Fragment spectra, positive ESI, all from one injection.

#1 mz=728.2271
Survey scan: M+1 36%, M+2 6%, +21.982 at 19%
120.0449, 12% "C7H6NO+"
130.0501, 6% "C5H8NO3+"
148.0609, 7% "C5H10NO4+"
168.0663, 10% "C8H10NO3+"
176.0574, 11% "C7H6N5O+"
214.0717, 9% "C9H12NO5+"
241.0824, 10% "C10H13N2O5+"
259.0931, 13% "C10H15N2O6+"
295.0949, 100%
313.1052, 8%
341.1000, 16%
452.1337, 7%
710.2208, 7% "C30H32N9O12+"
728.2300, 13% "C30H34N9O13+ precursor"
Result: Ion C30H34N9O13+, likely [M+H]+ of C30H33N9O13; structure open. Confidence 0.84. Retention 5.5 min. Energy setting: 35.
Candidates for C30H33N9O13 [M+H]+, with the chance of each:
15% Nc1nc2ncc(CN(C=O)c3ccc(C(=O)NC(CCC(=O)NC(CCC(=O)NC(CCC(=O)O)C(=O)O)C(=O)O)C(=O)O)cc3)nc2c(=O)[nH]1
85% other

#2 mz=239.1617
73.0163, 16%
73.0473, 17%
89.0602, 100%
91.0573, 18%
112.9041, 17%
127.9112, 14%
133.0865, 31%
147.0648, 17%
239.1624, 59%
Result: Low-mass fragments fit 133.0865 C6H13O3+, 89.0602 C4H9O2+. Commonly read as 133.0865 (polyethylene glycol unit), 89.0602 (polyethylene glycol unit), though other structures fit. Tentative formulas, best first: C12H24NaO3+ (score 0.09, explains 39%). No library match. The spectrum may be mixed. Retention 5.5 min. Energy setting: 35.

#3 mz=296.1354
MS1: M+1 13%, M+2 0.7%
164.0939, 100% "C7H10N5+"
296.1365, 19% "C12H18N5O4+ precursor"
Result: [M+H]+ of C12H17N5O4; a weak lead is N6,N6-Dimethyladenosine, CN(C)c1ncnc2c1ncn2C1OC(CO)C(O)C1O or something close to it. A better scan would help confirm this. Confidence 0.57. Retention 5.6 min. Energy setting: 35.
Candidates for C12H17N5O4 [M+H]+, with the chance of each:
28% N6,N6-Dimethyladenosine, CN(C)c1ncnc2c1ncn2C1OC(CO)C(O)C1O
72% other

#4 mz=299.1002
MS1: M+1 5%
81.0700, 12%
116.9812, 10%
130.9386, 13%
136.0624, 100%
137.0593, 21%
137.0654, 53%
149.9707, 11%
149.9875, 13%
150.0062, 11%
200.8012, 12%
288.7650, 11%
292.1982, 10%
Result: Ion C11H16N5O3S+, likely [M+H]+ of C11H15N5O3S; structure open. The selected precursor is its M+1 isotope peak. Confidence 0.71. Retention 5.5 min. Energy setting: 35.

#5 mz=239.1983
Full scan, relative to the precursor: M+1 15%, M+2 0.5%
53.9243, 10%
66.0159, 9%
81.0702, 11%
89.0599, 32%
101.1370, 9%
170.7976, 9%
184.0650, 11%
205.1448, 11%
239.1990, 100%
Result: Composition C13H28NaO2+; not identified further. Another ion of the same compound would help confirm this. Retention 5.6 min. Energy setting: 35.

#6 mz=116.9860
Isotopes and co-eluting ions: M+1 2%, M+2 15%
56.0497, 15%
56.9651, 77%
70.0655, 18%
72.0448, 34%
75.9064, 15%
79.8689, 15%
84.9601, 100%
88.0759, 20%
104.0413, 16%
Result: Reads as inorganic or metal-containing ion. A better scan would help confirm this. Confidence 0.78. Retention 5.5 min. Energy setting: 35.

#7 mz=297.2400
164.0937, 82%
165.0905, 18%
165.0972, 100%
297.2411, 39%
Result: Composition C16H34NaO3+; not identified further. Another ion of the same compound would help confirm this. Some main peaks are unassigned, so the spectrum may be mixed. The spectrum may be mixed. Retention 5.6 min. Energy setting: 35.

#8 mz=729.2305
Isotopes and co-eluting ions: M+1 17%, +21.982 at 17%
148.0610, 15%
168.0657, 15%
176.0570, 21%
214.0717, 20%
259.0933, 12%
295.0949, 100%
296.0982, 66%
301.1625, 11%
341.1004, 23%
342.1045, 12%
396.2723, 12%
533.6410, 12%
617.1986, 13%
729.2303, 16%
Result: Ion C30H34N9O13+, likely [M+H]+ of C30H33N9O13; structure open. The selected precursor is its M+1 isotope peak. Confidence 0.78. Retention 5.6 min. Energy setting: 35.

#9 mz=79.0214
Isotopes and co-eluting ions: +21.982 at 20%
61.0110, 29% "C2H5S+"
62.9901, 8% "CH3OS+"
63.9981, 100%
72.4303, 6%
79.0217, 82% "C2H7OS+ precursor"
Result: C2H6OS, seen as [M+H]+; assigned to Dimethyl sulfoxide, C[S+](C)[O-]. Confidence 0.91. Retention 5.5 min. Energy setting: 35.
Candidates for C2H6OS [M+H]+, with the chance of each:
91% Dimethyl sulfoxide, C[S+](C)[O-]
9% other

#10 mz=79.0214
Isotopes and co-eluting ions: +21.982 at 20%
53.5813, 5%
54.4629, 6%
61.0108, 18% "C2H5S+"
61.3093, 6%
62.0187, 12%
63.9981, 100%
75.3965, 6%
79.0217, 62% "C2H7OS+ precursor"
Result: C2H6OS, seen as [M+H]+; assigned to Dimethyl sulfoxide, C[S+](C)[O-]. Confidence 0.90. Retention 5.6 min. Energy setting: 35.
Candidates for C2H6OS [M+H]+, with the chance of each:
90% Dimethyl sulfoxide, C[S+](C)[O-]
10% other

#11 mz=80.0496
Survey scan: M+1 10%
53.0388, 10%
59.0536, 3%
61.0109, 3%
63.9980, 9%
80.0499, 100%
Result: Best ion formula, uncertain: C5H6N+. Retention 5.6 min. Energy setting: 35.

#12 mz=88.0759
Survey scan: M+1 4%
51.4966, 7%
62.3244, 7%
70.0654, 33% "C4H8N+"
88.0762, 100% "C4H10NO+ precursor"
Result: Ion C4H10NO+, likely [M+H]+ of C4H9NO; structure open. A better scan would help confirm this. Confidence 0.91. Retention 5.5 min. Energy setting: 35.
Candidates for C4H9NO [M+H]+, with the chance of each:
37% Morpholine, C1COCCN1
5% 2-(1-Aziridinyl)ethanol, OCCN1CC1
58% other

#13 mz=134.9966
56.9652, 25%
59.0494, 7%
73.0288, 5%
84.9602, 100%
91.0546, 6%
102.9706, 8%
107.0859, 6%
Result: Likely calcium adduct ion: CaC2H7O4+. Confidence 0.78. The spectrum may be mixed. Retention 5.5 min. Energy setting: 35.

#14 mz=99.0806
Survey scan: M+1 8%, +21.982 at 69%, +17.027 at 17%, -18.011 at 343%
55.0544, 31% "C4H7+"
69.9036, 20%
79.0545, 74%
81.0703, 100% "C6H9+"
99.0808, 44% "C6H11O+ precursor"
Result: Ion C6H11O+, likely [M+H]+ of C6H10O; structure open. Confidence 0.76. Retention 5.5 min. Energy setting: 35.
Candidates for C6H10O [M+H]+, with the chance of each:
21% Cyclohexanone, O=C1CCCCC1
8% 3-methylcyclopentanone, CC1CCC(=O)C1
7% 4-hexen-3-one, CC=CC(=O)CC
64% other

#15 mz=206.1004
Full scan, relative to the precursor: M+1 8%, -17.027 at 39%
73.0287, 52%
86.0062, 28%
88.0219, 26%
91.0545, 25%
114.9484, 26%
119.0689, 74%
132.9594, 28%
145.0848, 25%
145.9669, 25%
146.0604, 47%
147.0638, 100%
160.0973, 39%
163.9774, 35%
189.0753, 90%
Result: Composition C11H13N2O2+; not identified further. The selected precursor is its M+1 isotope peak. Retention 5.6 min. Energy setting: 35.

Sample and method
Organism or sample type: Vibrio cholerae
MS platform: Thermo Fusion Orbitrap
Method: rp pos
Strain: N16961 background
Material: bacterial cells
Run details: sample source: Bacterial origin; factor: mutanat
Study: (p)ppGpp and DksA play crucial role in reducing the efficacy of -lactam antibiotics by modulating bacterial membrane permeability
